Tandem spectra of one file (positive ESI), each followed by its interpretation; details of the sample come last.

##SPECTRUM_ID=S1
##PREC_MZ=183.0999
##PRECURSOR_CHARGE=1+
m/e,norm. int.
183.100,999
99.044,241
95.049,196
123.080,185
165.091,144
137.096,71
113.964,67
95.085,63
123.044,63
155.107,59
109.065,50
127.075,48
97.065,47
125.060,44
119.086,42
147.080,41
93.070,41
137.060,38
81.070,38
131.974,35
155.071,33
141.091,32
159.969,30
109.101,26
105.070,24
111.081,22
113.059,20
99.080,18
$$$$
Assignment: Fragments with one fitting formula: 155.107 C9H15O2+, 155.071 C8H11O3+, 141.091 C8H13O2+, 137.096 C9H13O+, 127.075 C7H11O2+, 125.060 C7H9O2+, 123.080 C8H11O+, 123.044 C7H7O2+, 119.086 C9H11+, 113.059 C6H9O2+, 111.081 C7H11O+, 109.101 C8H13+, 109.065 C7H9O+, 105.070 C8H9+, 99.080 C6H11O+, 99.044 C5H7O2+, 97.065 C6H9O+, 95.085 C7H11+, 95.049 C6H7O+, 93.070 C7H9+, 81.070 C6H9+. RT = 1.0 min

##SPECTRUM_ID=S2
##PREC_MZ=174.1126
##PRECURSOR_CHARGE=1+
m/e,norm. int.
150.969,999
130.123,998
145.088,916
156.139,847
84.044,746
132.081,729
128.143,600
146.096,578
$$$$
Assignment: Ion C8H16NO3+, likely [M+H]+ of C8H15NO3; structure open. RT = 1.1 min

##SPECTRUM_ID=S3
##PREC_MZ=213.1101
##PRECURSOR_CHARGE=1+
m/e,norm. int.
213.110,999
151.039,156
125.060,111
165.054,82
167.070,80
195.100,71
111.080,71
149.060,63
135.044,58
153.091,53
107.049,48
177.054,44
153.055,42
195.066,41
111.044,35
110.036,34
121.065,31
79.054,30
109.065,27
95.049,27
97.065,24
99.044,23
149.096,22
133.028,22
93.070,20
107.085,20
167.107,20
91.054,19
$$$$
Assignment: Best ion formula, uncertain: C9H18NaO4+. This scan alone may not settle the call. RT = 0.9 min

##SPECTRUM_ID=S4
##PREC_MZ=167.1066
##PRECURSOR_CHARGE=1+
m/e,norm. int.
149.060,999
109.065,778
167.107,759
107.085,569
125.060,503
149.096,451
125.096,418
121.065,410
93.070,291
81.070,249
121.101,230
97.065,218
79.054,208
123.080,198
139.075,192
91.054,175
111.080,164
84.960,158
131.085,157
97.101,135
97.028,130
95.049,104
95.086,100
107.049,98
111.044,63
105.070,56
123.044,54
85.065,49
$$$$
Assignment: Ion C10H15O2+, likely [M+H]+ of C10H14O2; structure open. RT = 0.9 min.
Assigned peaks: 167.107 C10H15O2+ (precursor); 149.096 C10H13O+ (loss of H2O); 139.075 C8H11O2+ (loss of C2H4); 131.085 C10H11+ (loss of 2 H2O); 125.096 C8H13O+ (loss of C2H2O); 125.060 C7H9O2+ (loss of C3H6); 123.080 C8H11O+ (loss of C2H4O); 123.044 C7H7O2+ (loss of C3H8); 121.101 C9H13+ (loss of CH2O2); 121.065 C8H9O+ (loss of C2H6O); 111.080 C7H11O+ (loss of C3H4O); 111.044 C6H7O2+ (loss of C4H8); 109.065 C7H9O+ (loss of C3H6O); 107.085 C8H11+ (loss of C2H4O2); 107.049 C7H7O+ (loss of C3H8O); 105.070 C8H9+ (loss of C2H6O2); 97.101 C7H13+ (loss of C3H2O2); 97.065 C6H9O+ (loss of C4H6O); 97.028 C5H5O2+ (loss of C5H10); 95.086 C7H11+ (loss of C3H4O2); 95.049 C6H7O+ (loss of C4H8O); 93.070 C7H9+ (loss of C3H6O2); 91.054 C7H7+ (loss of C3H8O2); 85.065 C5H9O+ (loss of C5H6O); 81.070 C6H9+ (loss of C4H6O2); 79.054 C6H7+ (loss of C4H8O2)

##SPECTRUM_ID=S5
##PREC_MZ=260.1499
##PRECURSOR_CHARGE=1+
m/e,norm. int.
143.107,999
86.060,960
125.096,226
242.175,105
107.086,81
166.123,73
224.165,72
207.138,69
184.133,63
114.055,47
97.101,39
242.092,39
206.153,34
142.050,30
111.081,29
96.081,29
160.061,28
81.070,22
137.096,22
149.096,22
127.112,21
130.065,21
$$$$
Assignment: Best ion formula, uncertain: C12H22NO5+. RT = 1.1 min.
Assigned peaks: 184.133 C10H18NO2+ (loss of C2H4O3); 166.123 C10H16NO+ (loss of C2H6O4); 143.107 C8H15O2+ (loss of C4H7NO3); 125.096 C8H13O+ (loss of C4H9NO4); 114.055 C5H8NO2+ (loss of C7H14O3); 107.086 C8H11+ (loss of C4H11NO5); 86.060 C4H8NO+ (loss of C8H14O4)

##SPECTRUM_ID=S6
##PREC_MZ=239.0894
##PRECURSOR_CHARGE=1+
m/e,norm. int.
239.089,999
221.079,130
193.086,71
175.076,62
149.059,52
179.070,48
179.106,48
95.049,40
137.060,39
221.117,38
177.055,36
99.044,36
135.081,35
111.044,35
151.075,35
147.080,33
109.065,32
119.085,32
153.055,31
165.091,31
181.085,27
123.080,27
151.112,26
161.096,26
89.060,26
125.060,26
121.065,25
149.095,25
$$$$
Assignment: Ion C10H16NaO5+, likely [M+Na]+ of C10H16O5; structure open. This scan alone may not settle the call. RT = 1.2 min.
Assigned peaks: 239.089 C10H16NaO5+ (precursor); 221.079 C10H14NaO4+ (loss of H2O); 181.085 C10H13O3+ (loss of H3NaO2); 179.070 C10H11O3+ (loss of H5NaO2); 165.091 C10H13O2+ (loss of H3NaO3); 153.055 C8H9O3+ (loss of C2H7NaO2); 151.075 C9H11O2+ (loss of CH5NaO3); 149.059 C9H9O2+ (loss of CH7NaO3); 147.080 C10H11O+ (loss of H5NaO4); 137.060 C8H9O2+ (loss of C2H7NaO3); 135.081 C9H11O+ (loss of CH5NaO4); 125.060 C7H9O2+ (loss of C3H7NaO3); 123.080 C8H11O+ (loss of C2H5NaO4); 121.065 C8H9O+ (loss of C2H7NaO4); 119.085 C9H11+ (loss of CH5NaO5); 111.044 C6H7O2+ (loss of C4H9NaO3); 109.065 C7H9O+ (loss of C3H7NaO4); 99.044 C5H7O2+ (loss of C5H9NaO3); 95.049 C6H7O+ (loss of C4H9NaO4); 89.060 C4H9O2+ (loss of C6H7NaO3)

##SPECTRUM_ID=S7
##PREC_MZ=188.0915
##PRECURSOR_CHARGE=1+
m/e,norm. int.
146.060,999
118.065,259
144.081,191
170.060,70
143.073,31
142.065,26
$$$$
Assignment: Best ion formula, uncertain: C8H14NO4+. Another ion of the same compound would help confirm this. Much of the strong signal is not assigned to this ion. RT = 1.0 min

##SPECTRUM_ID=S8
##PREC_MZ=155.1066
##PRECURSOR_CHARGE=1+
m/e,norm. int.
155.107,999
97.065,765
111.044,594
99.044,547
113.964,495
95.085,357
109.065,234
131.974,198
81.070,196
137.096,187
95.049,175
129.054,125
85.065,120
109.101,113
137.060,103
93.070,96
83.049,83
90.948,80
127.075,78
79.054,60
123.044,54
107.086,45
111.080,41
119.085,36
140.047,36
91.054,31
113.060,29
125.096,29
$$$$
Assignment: Ion C9H15O2+, likely [M+H]+ of C9H14O2; structure open. RT = 1.2 min.
Assigned peaks: 155.107 C9H15O2+ (precursor); 137.096 C9H13O+ (loss of H2O); 127.075 C7H11O2+ (loss of C2H4); 119.085 C9H11+ (loss of 2 H2O); 111.080 C7H11O+ (loss of C2H4O); 111.044 C6H7O2+ (loss of C3H8); 109.101 C8H13+ (loss of CH2O2); 109.065 C7H9O+ (loss of C2H6O); 107.086 C8H11+ (loss of CH4O2); 99.044 C5H7O2+ (loss of C4H8); 97.065 C6H9O+ (loss of C3H6O); 95.085 C7H11+ (loss of C2H4O2); 95.049 C6H7O+ (loss of C3H8O); 93.070 C7H9+ (loss of C2H6O2); 91.054 C7H7+ (loss of C2H8O2); 85.065 C5H9O+ (loss of C4H6O); 83.049 C5H7O+ (loss of C4H8O); 81.070 C6H9+ (loss of C3H6O2); 79.054 C6H7+ (loss of C3H8O2)

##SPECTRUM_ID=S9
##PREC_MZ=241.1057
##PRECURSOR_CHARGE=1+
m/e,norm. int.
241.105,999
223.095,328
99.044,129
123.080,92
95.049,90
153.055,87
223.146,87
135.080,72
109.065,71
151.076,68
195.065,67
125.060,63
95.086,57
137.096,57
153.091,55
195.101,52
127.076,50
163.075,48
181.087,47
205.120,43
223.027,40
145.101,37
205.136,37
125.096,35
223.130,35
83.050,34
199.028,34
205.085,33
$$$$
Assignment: Best ion formula, uncertain: C10H18NaO5+. Another ion of the same compound would help confirm this. RT = 1.0 min.
Assigned peaks: 241.105 C10H18NaO5+ (precursor); 223.095 C10H16NaO4+ (loss of H2O); 181.087 C10H13O3+ (loss of H5NaO2); 163.075 C10H11O2+ (loss of H7NaO3); 153.091 C9H13O2+ (loss of CH5NaO3); 153.055 C8H9O3+ (loss of C2H9NaO2); 151.076 C9H11O2+ (loss of CH7NaO3); 137.096 C9H13O+ (loss of CH5NaO4); 135.080 C9H11O+ (loss of CH7NaO4); 127.076 C7H11O2+ (loss of C3H7NaO3); 125.096 C8H13O+ (loss of C2H5NaO4); 125.060 C7H9O2+ (loss of C3H9NaO3); 123.080 C8H11O+ (loss of C2H7NaO4); 109.065 C7H9O+ (loss of C3H9NaO4); 99.044 C5H7O2+ (loss of C5H11NaO3); 95.086 C7H11+ (loss of C3H7NaO5); 95.049 C6H7O+ (loss of C4H11NaO4); 83.050 C5H7O+ (loss of C5H11NaO4)

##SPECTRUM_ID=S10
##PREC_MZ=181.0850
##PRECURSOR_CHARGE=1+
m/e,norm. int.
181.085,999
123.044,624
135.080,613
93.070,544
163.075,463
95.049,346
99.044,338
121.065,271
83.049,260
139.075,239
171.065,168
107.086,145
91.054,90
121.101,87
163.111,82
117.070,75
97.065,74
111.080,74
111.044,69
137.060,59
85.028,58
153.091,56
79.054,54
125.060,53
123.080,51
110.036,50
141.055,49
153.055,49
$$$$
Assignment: Best ion formula, uncertain: C10H13O3+. This scan alone may not settle the call. RT = 1.1 min.
Assigned peaks: 181.085 C10H13O3+ (precursor); 163.075 C10H11O2+ (loss of H2O); 153.091 C9H13O2+ (loss of CO); 153.055 C8H9O3+ (loss of C2H4); 141.055 C7H9O3+ (loss of C3H4); 139.075 C8H11O2+ (loss of C2H2O); 137.060 C8H9O2+ (loss of C2H4O); 135.080 C9H11O+ (loss of CH2O2); 125.060 C7H9O2+ (loss of C3H4O); 123.080 C8H11O+ (loss of C2H2O2); 123.044 C7H7O2+ (loss of C3H6O); 121.065 C8H9O+ (loss of C2H4O2); 117.070 C9H9+ (loss of CH2O2 + H2O); 111.080 C7H11O+ (loss of C3H2O2); 111.044 C6H7O2+ (loss of C4H6O); 107.086 C8H11+ (loss of C2H2O3); 99.044 C5H7O2+ (loss of C5H6O); 97.065 C6H9O+ (loss of C4H4O2); 95.049 C6H7O+ (loss of C4H6O2); 93.070 C7H9+ (loss of C3H4O3); 91.054 C7H7+ (loss of C3H6O3); 85.028 C4H5O2+ (loss of C6H8O); 83.049 C5H7O+ (loss of C5H6O2); 79.054 C6H7+ (loss of C4H6O3)

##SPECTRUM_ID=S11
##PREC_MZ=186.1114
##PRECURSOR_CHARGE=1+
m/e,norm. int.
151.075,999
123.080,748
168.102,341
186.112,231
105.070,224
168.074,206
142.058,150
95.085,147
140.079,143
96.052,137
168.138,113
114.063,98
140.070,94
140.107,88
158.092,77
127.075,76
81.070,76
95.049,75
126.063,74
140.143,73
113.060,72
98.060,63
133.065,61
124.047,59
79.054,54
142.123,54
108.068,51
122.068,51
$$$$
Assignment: Precursor loses H2O + NH3 to 151.075. Fragments with one fitting formula: 158.092 C6H12N3O2+, 142.123 C8H16NO+, 140.107 C8H14NO+, 127.075 C7H11O2+, 123.080 C8H11O+, 113.060 C6H9O2+, 98.060 C5H8NO+, 95.085 C7H11+, 95.049 C6H7O+, 81.070 C6H9+, 79.054 C6H7+. RT = 1.0 min

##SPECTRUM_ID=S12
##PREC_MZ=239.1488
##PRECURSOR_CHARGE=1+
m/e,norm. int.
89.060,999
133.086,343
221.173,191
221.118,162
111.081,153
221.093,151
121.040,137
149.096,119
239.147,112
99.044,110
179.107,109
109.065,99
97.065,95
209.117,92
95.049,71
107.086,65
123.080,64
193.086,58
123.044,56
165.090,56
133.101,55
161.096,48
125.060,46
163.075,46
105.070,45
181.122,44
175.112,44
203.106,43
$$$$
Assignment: Tentatively pentaethylene glycol, OCCOCCOCCOCCOCCO or a related isomer (C10H22O6, [M+H]+). RT = 1.0 min.
Structure candidates for C10H22O6 [M+H]+, most likely first: pentaethylene glycol, OCCOCCOCCOCCOCCO, p=43%; something else, p=57%
Assigned peaks: 239.147 C10H23O6+ (precursor); 149.096 C10H13O+ (loss of H10O5); 133.086 C6H13O3+ (loss of C4H10O3); 125.060 C7H9O2+ (loss of C3H14O4); 123.080 C8H11O+ (loss of C2H12O5); 123.044 C7H7O2+ (loss of C3H16O4); 111.081 C7H11O+ (loss of C3H12O5); 109.065 C7H9O+ (loss of C3H14O5); 107.086 C8H11+ (loss of C2H12O6); 105.070 C8H9+ (loss of C2H14O6); 99.044 C5H7O2+ (loss of C5H16O4); 97.065 C6H9O+ (loss of C4H14O5); 95.049 C6H7O+ (loss of C4H16O5); 89.060 C4H9O2+ (loss of C6H14O4)

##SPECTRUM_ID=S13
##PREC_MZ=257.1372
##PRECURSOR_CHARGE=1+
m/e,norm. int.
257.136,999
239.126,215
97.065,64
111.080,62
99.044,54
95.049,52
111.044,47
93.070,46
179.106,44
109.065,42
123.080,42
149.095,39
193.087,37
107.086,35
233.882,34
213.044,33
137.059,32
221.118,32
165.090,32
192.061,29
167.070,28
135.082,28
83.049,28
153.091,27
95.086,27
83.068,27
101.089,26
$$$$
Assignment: Precursor loses H2O to 239.126, C6H10O4 to 111.080. Fragments with one fitting formula: 123.080 C8H11O+, 111.080 C7H11O+, 111.044 C6H7O2+, 109.065 C7H9O+, 107.086 C8H11+, 99.044 C5H7O2+, 97.065 C6H9O+, 95.086 C7H11+, 95.049 C6H7O+, 93.070 C7H9+, 83.049 C5H7O+. RT = 1.0 min

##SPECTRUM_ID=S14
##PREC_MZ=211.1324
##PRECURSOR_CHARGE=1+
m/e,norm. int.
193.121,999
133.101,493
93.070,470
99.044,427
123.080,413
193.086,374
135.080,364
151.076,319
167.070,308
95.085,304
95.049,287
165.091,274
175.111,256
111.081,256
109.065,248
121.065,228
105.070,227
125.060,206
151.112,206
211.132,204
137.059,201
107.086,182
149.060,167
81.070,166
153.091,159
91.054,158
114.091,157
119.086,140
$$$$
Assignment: Ion C12H19O3+, likely [M+H]+ of C12H18O3; structure open. RT = 1.0 min.
Structure candidates for C12H18O3 [M+H]+, most likely first: Jasmonic acid, CCC=CCC1C(=O)CCC1CC(=O)O, p=17%; [(2E,5Z,7E)-9-hydroxy-7-methylnona-2,5,7-trienyl] acetate, CC(=O)OCC=CCC=CC(C)=CCO, p=4%; something else, p=79%
Assigned peaks: 211.132 C12H19O3+ (precursor); 193.121 C12H17O2+ (loss of H2O); 175.111 C12H15O+ (loss of 2 H2O); 167.070 C9H11O3+ (loss of C3H8); 165.091 C10H13O2+ (loss of C2H6O); 153.091 C9H13O2+ (loss of C3H6O); 151.112 C10H15O+ (loss of C2H4O2); 151.076 C9H11O2+ (loss of C3H8O); 149.060 C9H9O2+ (loss of C3H10O); 137.059 C8H9O2+ (loss of C4H10O); 135.080 C9H11O+ (loss of C3H8O2); 133.101 C10H13+ (loss of C2H6O3); 125.060 C7H9O2+ (loss of C5H10O); 123.080 C8H11O+ (loss of C4H8O2); 121.065 C8H9O+ (loss of C4H10O2); 119.086 C9H11+ (loss of C3H8O3); 111.081 C7H11O+ (loss of C5H8O2); 109.065 C7H9O+ (loss of C5H10O2); 107.086 C8H11+ (loss of C4H8O3); 105.070 C8H9+ (loss of C4H10O3); 99.044 C5H7O2+ (loss of C7H12O); 95.085 C7H11+ (loss of C5H8O3); 95.049 C6H7O+ (loss of C6H12O2); 93.070 C7H9+ (loss of C5H10O3); 91.054 C7H7+ (loss of C5H12O3); 81.070 C6H9+ (loss of C6H10O3)

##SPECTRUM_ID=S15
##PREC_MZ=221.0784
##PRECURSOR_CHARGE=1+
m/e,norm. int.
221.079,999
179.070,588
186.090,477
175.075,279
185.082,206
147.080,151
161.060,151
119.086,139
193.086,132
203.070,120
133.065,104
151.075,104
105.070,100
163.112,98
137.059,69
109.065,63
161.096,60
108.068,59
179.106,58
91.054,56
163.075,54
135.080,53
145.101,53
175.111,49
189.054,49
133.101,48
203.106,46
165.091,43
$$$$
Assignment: Ion C10H14NaO4+, likely [M+Na]+ of C10H14O4; structure open. RT = 1.3 min.
Assigned peaks: 221.079 C10H14NaO4+ (precursor); 179.070 C10H11O3+ (loss of H3NaO); 163.075 C10H11O2+ (loss of H3NaO2); 161.060 C10H9O2+ (loss of H5NaO2); 151.075 C9H11O2+ (loss of CH3NaO2); 147.080 C10H11O+ (loss of H3NaO3); 137.059 C8H9O2+ (loss of C2H5NaO2); 135.080 C9H11O+ (loss of CH3NaO3); 133.065 C9H9O+ (loss of CH5NaO3); 119.086 C9H11+ (loss of CH3NaO4); 109.065 C7H9O+ (loss of C3H5NaO3); 105.070 C8H9+ (loss of C2H5NaO4); 91.054 C7H7+ (loss of C3H7NaO4)

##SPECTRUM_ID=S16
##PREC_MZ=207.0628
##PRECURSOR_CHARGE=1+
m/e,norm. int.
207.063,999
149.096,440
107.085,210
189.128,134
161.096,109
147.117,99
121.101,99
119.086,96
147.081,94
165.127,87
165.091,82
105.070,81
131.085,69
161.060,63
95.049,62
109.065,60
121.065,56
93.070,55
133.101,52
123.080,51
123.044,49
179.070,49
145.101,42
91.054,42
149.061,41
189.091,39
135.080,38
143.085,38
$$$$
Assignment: Best ion formula, uncertain: C9H12NaO4+. Another ion of the same compound would help confirm this. RT = 1.0 min

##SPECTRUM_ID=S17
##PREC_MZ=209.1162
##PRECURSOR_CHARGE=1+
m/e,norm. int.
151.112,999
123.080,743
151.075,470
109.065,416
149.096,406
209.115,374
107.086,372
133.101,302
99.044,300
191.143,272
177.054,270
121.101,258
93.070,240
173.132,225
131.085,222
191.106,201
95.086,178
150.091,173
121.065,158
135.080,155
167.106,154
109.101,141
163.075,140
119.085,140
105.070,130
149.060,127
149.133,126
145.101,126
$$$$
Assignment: Best ion formula, uncertain: C12H17O3+. This scan alone may not settle the call. RT = 1.1 min.
Assigned peaks: 209.115 C12H17O3+ (precursor); 167.106 C10H15O2+ (loss of C2H2O); 163.075 C10H11O2+ (loss of C2H6O); 151.112 C10H15O+ (loss of C2H2O2); 151.075 C9H11O2+ (loss of C3H6O); 149.096 C10H13O+ (loss of C2H4O2); 149.060 C9H9O2+ (loss of C3H8O); 145.101 C11H13+ (loss of CH2O2 + H2O); 135.080 C9H11O+ (loss of C3H6O2); 133.101 C10H13+ (loss of C2H4O3); 131.085 C10H11+ (loss of C2H6O3); 123.080 C8H11O+ (loss of C4H6O2); 121.101 C9H13+ (loss of C3H4O3); 121.065 C8H9O+ (loss of C4H8O2); 119.085 C9H11+ (loss of C3H6O3); 109.101 C8H13+ (loss of C4H4O3); 109.065 C7H9O+ (loss of C5H8O2); 107.086 C8H11+ (loss of C4H6O3); 105.070 C8H9+ (loss of C4H8O3); 99.044 C5H7O2+ (loss of C7H10O); 95.086 C7H11+ (loss of C5H6O3); 93.070 C7H9+ (loss of C5H8O3)

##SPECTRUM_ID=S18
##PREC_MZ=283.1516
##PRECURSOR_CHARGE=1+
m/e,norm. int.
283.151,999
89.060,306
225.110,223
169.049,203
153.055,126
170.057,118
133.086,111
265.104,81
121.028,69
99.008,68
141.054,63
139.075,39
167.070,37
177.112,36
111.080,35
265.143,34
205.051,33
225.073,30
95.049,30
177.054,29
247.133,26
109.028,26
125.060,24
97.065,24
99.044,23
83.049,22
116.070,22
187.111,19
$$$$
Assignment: Best ion formula, uncertain: C13H24NaO5+. This scan alone may not settle the call. RT = 1.0 min.
Assigned peaks: 283.151 C13H24NaO5+ (precursor); 225.110 C10H18NaO4+ (loss of C3H6O); 225.073 C9H14NaO5+ (loss of C4H10); 187.111 C13H15O+ (loss of H9NaO4); 177.112 C8H17O4+ (loss of C5H7NaO); 153.055 C8H9O3+ (loss of C5H15NaO2); 141.054 C7H9O3+ (loss of C6H15NaO2); 139.075 C8H11O2+ (loss of C5H13NaO3); 133.086 C6H13O3+ (loss of C7H11NaO2); 125.060 C7H9O2+ (loss of C6H15NaO3); 121.028 C7H5O2+ (loss of C6H19NaO3); 111.080 C7H11O+ (loss of C6H13NaO4); 109.028 C6H5O2+ (loss of C7H19NaO3); 99.044 C5H7O2+ (loss of C8H17NaO3); 99.008 C4H3O3+ (loss of C9H21NaO2); 97.065 C6H9O+ (loss of C7H15NaO4); 95.049 C6H7O+ (loss of C7H17NaO4); 89.060 C4H9O2+ (loss of C9H15NaO3); 83.049 C5H7O+

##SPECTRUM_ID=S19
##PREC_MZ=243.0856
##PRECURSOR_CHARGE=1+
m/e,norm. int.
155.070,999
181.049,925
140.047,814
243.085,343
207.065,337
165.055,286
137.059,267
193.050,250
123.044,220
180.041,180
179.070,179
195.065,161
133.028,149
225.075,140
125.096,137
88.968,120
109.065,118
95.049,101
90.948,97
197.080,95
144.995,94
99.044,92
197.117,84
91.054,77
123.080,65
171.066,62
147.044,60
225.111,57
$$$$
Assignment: Tentatively 2,3-dihydroxy-1-(4-hydroxy-3,5-dimethoxyphenyl)propan-1-one, COc1cc(C(=O)C(O)CO)cc(OC)c1O (C11H14O6, [M+H]+). This scan alone may not settle the call. RT = 1.0 min.
Structure candidates for C11H14O6 [M+H]+, most likely first: 2,3-dihydroxy-1-(4-hydroxy-3,5-dimethoxyphenyl)propan-1-one, COc1cc(C(=O)C(O)CO)cc(OC)c1O, p=50%; methyl 2-hydroxy-2-(4-hydroxy-3,5-dimethoxyphenyl)acetate, COC(=O)C(O)c1cc(OC)c(O)c(OC)c1, p=3%; something else, p=47%
Assigned peaks: 243.085 C11H15O6+ (precursor); 225.075 C11H13O5+ (loss of H2O); 207.065 C11H11O4+ (loss of 2 H2O); 197.080 C10H13O4+ (loss of CH2O2); 195.065 C10H11O4+ (loss of CH4O2); 193.050 C10H9O4+ (loss of CH6O2); 181.049 C9H9O4+ (loss of C2H6O2); 180.041 C9H8O4+•; 179.070 C10H11O3+ (loss of CH2O2 + H2O); 171.066 C8H11O4+ (loss of C3H4O2); 165.055 C9H9O3+ (loss of C2H6O3); 155.070 C8H11O3+ (loss of C3H4O3); 147.044 C9H7O2+ (loss of C2H8O4); 140.047 C7H8O3+•; 137.059 C8H9O2+ (loss of C3H6O4); 133.028 C8H5O2+ (loss of C3H10O4); 125.096 C8H13O+ (loss of C3H2O5); 123.080 C8H11O+ (loss of C3H4O5); 123.044 C7H7O2+ (loss of C4H8O4); 109.065 C7H9O+ (loss of C4H6O5); 99.044 C5H7O2+ (loss of C6H8O4); 95.049 C6H7O+ (loss of C5H8O5); 91.054 C7H7+ (loss of C4H8O6)

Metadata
Species named by the depositors: Homo sapiens
Mass spectrometer: Q Exactive
Sample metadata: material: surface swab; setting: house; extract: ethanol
Title: Homechem LCMS data
Repository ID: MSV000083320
